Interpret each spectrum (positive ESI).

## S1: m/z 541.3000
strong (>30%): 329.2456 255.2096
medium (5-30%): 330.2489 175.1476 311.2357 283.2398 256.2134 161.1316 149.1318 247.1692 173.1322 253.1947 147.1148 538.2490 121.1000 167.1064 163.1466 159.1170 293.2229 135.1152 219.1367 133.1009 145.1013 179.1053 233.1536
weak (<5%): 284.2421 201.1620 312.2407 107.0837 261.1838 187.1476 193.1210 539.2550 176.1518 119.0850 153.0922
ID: Ion C28H45O10+, likely [M+H]+ of C28H44O10; structure open. Class: Steroids and steroid derivatives. Eluted at 4.5 min.
Annotated peaks: 329.2456 C22H33O2+; 311.2357 C22H31O+; 293.2229 C22H29+; 283.2398 C21H31+; 255.2096 C19H27+; 253.1947 C19H25+; 247.1692 C16H23O2+; 233.1536 C15H21O2+; 219.1367 C14H19O2+; 201.1620 C15H21+; 179.1053 C11H15O2+; 175.1476 C13H19+; 173.1322 C13H17+; 167.1064 C10H15O2+; 163.1466 C12H19+; 161.1316 C12H17+; 159.1170 C12H15+; 149.1318 C11H17+; 145.1013 C11H13+; 135.1152 C10H15+; 133.1009 C10H13+; 121.1000 C9H13+

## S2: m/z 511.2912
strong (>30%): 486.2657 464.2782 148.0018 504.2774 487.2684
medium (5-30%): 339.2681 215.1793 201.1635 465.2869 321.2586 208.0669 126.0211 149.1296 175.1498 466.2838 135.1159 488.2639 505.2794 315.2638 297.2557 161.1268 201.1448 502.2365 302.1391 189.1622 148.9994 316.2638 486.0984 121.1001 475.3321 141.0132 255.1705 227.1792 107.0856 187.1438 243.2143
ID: Mass differences fit CH2O2 to 465.2869. Small ions: 135.1159 C10H15+, 107.0856 C8H11+. No formula scored well. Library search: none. Eluted at 4.7 min.

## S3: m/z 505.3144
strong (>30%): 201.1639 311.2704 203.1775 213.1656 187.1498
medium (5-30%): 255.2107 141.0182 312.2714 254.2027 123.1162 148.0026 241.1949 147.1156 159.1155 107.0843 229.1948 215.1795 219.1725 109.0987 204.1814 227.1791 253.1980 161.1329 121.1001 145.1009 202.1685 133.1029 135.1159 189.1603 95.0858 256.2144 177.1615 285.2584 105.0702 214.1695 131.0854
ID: Best ion formula, uncertain: C29H45O7+. Eluted at 5.1 min.
Annotated peaks: 311.2704 C23H35+ (C6H10O7 lost); 285.2584 C21H33+; 255.2107 C19H27+; 241.1949 C18H25+; 229.1948 C17H25+; 227.1791 C17H23+; 219.1725 C15H23O+; 215.1795 C16H23+; 203.1775 C15H23+; 201.1639 C15H21+; 161.1329 C12H17+; 159.1155 C12H15+; 147.1156 C11H15+; 145.1009 C11H13+; 141.0182 C6H5O4+; 135.1159 C10H15+; 131.0854 C10H11+; 123.1162 C9H15+; 121.1001 C9H13+; 107.0843 C8H11+; 105.0702 C8H9+; 95.0858 C7H11+

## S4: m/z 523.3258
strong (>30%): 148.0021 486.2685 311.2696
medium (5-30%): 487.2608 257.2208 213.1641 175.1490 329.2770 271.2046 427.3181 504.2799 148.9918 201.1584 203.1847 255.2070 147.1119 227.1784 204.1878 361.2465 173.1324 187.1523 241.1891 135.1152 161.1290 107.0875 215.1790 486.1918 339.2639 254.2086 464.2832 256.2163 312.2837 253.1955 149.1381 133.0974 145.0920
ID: Best ion formula, uncertain: C29H48NO5S+. The selected precursor is its M+1 isotope peak. Eluted at 5.2 min.

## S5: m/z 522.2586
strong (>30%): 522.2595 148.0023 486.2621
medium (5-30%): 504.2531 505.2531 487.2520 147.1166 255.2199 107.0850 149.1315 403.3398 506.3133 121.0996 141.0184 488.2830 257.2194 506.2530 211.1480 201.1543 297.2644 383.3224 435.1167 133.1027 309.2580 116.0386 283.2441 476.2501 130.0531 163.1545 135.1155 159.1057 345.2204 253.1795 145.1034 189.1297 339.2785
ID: Small ions: 163.1545 C6H19N4O+, 149.1315 C11H17+, 147.1166 C11H15+, 107.0850 C8H11+. No formula scored well. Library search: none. Eluted at 5.3 min.

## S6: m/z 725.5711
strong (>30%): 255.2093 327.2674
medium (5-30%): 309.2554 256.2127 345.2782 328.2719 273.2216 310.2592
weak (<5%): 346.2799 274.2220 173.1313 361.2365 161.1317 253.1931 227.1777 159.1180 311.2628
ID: Best ion formula, uncertain: C46H77O6+. Class: Steroids and steroid derivatives. Eluted at 5.6 min.
Annotated peaks: 345.2782 C23H37O2+; 327.2674 C23H35O+; 309.2554 C23H33+; 273.2216 C19H29O+; 255.2093 C19H27+

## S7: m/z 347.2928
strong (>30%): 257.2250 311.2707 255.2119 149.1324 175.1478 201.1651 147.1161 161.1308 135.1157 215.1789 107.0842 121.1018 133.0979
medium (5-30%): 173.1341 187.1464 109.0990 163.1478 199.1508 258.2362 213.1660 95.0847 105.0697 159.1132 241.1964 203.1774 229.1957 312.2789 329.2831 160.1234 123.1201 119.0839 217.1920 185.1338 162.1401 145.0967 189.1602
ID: Best ion formula, uncertain: C23H39O2+. Class: Steroids and steroid derivatives. Eluted at 5.8 min.
Annotated peaks: 329.2831 C23H37O+ (H2O lost); 311.2707 C23H35+ (2 H2O lost); 257.2250 C19H29+ (C4H10O2 lost); 229.1957 C17H25+ (C6H14O2 lost); 215.1789 C16H23+ (C7H16O2 lost); 203.1774 C15H23+ (C8H16O2 lost); 187.1464 C14H19+ (C9H20O2 lost); 175.1478 C13H19+ (C10H20O2 lost); 163.1478 C12H19+ (C11H20O2 lost); 161.1308 C12H17+ (C11H22O2 lost); 149.1324 C11H17+ (C12H22O2 lost); 147.1161 C11H15+; 135.1157 C10H15+; 121.1018 C9H13+; 119.0839 C9H11+; 107.0842 C8H11+; 105.0697 C8H9+; 95.0847 C7H11+

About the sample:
Source given for the study: animalia
Acquired on: maXis
Preparation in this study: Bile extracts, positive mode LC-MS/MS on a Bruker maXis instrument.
Material: bile
Method: positive mode LC-MS/MS, maXis
Data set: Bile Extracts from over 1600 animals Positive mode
